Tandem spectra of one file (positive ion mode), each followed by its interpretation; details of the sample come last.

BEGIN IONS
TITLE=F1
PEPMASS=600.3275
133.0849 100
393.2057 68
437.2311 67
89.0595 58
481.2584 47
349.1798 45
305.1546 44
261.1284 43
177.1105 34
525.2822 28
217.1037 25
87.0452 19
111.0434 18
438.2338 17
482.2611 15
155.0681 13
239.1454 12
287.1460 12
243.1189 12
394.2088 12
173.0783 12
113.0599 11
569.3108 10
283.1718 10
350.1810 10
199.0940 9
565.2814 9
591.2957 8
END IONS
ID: By mass alone: 89.0595 C4H9O2+, 87.0452 C4H7O2+. Possible markers: 89.0595 (polyethylene glycol unit). It comes off at 261 s.

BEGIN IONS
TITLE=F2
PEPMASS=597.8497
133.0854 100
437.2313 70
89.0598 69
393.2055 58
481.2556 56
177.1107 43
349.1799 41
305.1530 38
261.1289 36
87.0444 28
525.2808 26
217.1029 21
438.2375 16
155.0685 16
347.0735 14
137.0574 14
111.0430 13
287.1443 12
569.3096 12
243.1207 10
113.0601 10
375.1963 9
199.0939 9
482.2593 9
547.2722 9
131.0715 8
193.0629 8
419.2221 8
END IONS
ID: By mass alone: 131.0715 C6H11O3+, 89.0598 C4H9O2+, 87.0444 C4H7O2+. Possible markers: 89.0598 (polyethylene glycol unit). It comes off at 262 s.

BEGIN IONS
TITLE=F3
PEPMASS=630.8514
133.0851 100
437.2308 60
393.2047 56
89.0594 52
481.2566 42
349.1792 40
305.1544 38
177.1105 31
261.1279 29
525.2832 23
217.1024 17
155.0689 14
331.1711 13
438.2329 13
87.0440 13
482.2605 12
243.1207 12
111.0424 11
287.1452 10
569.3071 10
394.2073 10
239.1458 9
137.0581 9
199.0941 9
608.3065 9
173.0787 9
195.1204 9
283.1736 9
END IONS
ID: By mass alone: 89.0594 C4H9O2+, 87.0440 C4H7O2+. Possible markers: 89.0594 (polyethylene glycol unit). It comes off at 263 s.

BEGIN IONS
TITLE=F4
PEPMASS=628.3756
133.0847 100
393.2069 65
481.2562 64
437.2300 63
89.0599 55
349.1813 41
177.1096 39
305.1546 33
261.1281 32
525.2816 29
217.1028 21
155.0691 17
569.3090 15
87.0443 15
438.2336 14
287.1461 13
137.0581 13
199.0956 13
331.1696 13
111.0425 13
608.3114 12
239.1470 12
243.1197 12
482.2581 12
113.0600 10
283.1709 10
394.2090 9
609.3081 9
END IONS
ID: By mass alone: 89.0599 C4H9O2+, 87.0443 C4H7O2+. Possible markers: 89.0599 (polyethylene glycol unit). It comes off at 263 s.

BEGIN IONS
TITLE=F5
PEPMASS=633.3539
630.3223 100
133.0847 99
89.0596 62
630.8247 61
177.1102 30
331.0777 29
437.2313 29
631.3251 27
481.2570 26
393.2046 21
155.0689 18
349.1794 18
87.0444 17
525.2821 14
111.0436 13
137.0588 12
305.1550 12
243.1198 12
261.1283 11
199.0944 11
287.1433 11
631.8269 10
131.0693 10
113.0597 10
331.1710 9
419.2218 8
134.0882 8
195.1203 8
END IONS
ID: By mass alone: 89.0596 C4H9O2+, 87.0444 C4H7O2+. Possible markers: 89.0596 (polyethylene glycol unit). It comes off at 264 s.

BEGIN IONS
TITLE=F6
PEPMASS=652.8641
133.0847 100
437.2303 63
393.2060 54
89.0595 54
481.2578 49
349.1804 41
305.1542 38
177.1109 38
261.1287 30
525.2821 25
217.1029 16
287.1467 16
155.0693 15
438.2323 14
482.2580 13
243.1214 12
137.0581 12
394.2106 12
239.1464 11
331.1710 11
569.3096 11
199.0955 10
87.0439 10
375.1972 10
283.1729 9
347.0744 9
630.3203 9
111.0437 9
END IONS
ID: By mass alone: 89.0595 C4H9O2+, 87.0439 C4H7O2+. Possible markers: 89.0595 (polyethylene glycol unit). It comes off at 264 s.

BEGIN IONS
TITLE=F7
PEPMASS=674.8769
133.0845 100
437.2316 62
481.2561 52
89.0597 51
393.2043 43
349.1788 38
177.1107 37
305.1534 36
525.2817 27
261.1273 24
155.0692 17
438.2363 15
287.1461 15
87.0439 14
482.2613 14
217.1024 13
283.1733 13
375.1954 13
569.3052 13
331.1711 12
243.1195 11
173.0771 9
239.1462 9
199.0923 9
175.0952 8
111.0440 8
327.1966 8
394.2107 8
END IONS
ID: By mass alone: 89.0597 C4H9O2+, 87.0439 C4H7O2+. Possible markers: 89.0597 (polyethylene glycol unit). It comes off at 266 s.

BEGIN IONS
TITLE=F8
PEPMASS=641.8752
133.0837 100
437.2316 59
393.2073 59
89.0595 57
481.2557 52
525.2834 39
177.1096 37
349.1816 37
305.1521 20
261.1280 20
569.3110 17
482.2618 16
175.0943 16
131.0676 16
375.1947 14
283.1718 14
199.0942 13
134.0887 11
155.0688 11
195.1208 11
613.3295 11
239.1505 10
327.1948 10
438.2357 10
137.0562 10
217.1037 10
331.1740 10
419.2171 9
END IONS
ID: By mass alone: 89.0595 C4H9O2+. Possible markers: 89.0595 (polyethylene glycol unit). It comes off at 266 s.

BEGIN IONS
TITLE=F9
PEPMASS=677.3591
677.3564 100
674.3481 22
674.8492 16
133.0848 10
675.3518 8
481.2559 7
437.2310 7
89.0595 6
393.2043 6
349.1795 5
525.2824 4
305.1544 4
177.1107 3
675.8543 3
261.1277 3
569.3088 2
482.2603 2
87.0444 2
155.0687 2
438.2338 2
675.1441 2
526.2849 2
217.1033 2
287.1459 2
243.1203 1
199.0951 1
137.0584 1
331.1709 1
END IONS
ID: By mass alone: 89.0595 C4H9O2+, 87.0444 C4H7O2+. Possible markers: 89.0595 (polyethylene glycol unit). It comes off at 267 s.

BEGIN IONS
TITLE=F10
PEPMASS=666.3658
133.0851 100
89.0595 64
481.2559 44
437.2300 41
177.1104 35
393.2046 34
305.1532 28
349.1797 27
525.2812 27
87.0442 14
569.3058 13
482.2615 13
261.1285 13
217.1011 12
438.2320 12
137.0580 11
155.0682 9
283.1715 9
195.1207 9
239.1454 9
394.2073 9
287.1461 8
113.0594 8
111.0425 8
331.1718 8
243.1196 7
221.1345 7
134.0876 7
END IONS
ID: By mass alone: 89.0595 C4H9O2+, 87.0442 C4H7O2+. Possible markers: 89.0595 (polyethylene glycol unit). It comes off at 268 s.

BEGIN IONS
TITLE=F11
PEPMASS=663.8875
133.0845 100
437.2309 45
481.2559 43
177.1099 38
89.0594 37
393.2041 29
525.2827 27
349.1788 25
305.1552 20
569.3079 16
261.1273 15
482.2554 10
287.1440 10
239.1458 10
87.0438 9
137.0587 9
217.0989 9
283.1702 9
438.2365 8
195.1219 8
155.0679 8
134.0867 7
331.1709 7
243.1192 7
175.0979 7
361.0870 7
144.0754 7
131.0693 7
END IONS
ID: By mass alone: 89.0594 C4H9O2+, 87.0438 C4H7O2+. Possible markers: 89.0594 (polyethylene glycol unit). It comes off at 268 s.

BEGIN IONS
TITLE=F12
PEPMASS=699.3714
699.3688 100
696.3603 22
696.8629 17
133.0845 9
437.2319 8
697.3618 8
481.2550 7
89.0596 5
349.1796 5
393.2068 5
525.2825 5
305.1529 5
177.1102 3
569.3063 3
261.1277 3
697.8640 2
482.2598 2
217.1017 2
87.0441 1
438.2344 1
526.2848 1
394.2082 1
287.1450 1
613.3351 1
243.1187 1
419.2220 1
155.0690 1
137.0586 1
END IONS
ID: By mass alone: 89.0596 C4H9O2+, 87.0441 C4H7O2+. Possible markers: 89.0596 (polyethylene glycol unit). It comes off at 269 s.

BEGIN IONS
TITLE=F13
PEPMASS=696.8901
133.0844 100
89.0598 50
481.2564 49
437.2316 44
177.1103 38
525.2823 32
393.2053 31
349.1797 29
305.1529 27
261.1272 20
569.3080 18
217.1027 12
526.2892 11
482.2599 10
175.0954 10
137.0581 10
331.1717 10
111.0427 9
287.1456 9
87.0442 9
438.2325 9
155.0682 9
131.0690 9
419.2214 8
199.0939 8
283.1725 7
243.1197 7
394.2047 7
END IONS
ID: By mass alone: 89.0598 C4H9O2+, 87.0442 C4H7O2+. Possible markers: 89.0598 (polyethylene glycol unit). It comes off at 269 s.

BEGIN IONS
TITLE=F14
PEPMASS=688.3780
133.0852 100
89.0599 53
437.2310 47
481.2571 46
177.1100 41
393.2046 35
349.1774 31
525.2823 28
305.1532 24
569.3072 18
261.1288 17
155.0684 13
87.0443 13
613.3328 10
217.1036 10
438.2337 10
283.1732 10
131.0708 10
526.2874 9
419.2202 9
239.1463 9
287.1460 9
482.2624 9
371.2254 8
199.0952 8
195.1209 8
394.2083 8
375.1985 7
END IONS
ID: By mass alone: 89.0599 C4H9O2+, 87.0443 C4H7O2+. Possible markers: 89.0599 (polyethylene glycol unit). It comes off at 269 s.

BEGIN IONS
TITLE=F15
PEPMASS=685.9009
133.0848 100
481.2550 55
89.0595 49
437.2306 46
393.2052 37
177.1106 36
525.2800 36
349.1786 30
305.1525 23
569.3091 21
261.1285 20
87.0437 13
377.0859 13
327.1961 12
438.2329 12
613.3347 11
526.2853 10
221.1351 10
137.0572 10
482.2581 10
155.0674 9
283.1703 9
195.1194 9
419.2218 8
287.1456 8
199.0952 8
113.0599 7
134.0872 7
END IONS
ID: By mass alone: 89.0595 C4H9O2+, 87.0437 C4H7O2+. Possible markers: 89.0595 (polyethylene glycol unit). It comes off at 269 s.

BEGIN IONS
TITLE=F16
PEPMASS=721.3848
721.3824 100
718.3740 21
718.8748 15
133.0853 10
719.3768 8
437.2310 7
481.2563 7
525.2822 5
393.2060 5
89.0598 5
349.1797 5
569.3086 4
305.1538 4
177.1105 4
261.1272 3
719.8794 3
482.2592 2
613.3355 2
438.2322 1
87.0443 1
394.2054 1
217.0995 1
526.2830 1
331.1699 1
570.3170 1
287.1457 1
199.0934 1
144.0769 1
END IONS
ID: By mass alone: 89.0598 C4H9O2+, 87.0443 C4H7O2+. Possible markers: 89.0598 (polyethylene glycol unit). It comes off at 270 s.

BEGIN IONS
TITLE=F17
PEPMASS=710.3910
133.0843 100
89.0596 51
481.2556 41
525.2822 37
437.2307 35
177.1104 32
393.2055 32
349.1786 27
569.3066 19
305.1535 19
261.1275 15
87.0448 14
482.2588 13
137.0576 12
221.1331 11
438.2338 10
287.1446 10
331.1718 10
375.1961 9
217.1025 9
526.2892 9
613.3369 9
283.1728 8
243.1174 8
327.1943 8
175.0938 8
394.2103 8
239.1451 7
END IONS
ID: By mass alone: 89.0596 C4H9O2+, 87.0448 C4H7O2+. Possible markers: 89.0596 (polyethylene glycol unit). It comes off at 271 s.

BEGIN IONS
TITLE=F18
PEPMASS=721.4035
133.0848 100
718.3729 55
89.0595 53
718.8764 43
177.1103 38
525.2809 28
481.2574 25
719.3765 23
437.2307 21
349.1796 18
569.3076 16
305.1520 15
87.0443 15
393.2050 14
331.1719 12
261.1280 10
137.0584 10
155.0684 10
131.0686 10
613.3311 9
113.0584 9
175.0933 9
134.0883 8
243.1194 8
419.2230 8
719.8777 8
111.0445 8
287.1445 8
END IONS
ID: By mass alone: 89.0595 C4H9O2+, 87.0443 C4H7O2+. Possible markers: 89.0595 (polyethylene glycol unit). It comes off at 272 s.

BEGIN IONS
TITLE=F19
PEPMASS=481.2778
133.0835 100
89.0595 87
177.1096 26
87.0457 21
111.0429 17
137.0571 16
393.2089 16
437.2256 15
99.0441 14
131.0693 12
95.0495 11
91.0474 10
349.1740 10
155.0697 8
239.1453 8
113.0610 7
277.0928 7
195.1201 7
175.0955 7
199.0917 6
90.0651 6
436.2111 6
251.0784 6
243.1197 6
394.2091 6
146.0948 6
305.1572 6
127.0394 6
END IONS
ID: By mass alone: 113.0610 C6H9O2+, 89.0595 C4H9O2+. Possible markers: 89.0595 (polyethylene glycol unit). It comes off at 272 s.

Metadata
Source given for the study: food metagenome
Instrument: maXis
Study design: Grain, plant, animal-feed and complex food samples from the Global FoodOmics project were profiled by untargeted LC-MS/MS. The design is a survey of many different foods with no intervention.
Food description: coconut vanilla panna cotta
Extract: ethanol
Method: C18 RP-UHPLC, positive mode LC-MS/MS, Bruker maXis Impact
Project: GFOP - Food - Plate22 grain complex
Tags: Global FoodOmics, GFOP, grain, complex, metabolome, microbiome
Accession: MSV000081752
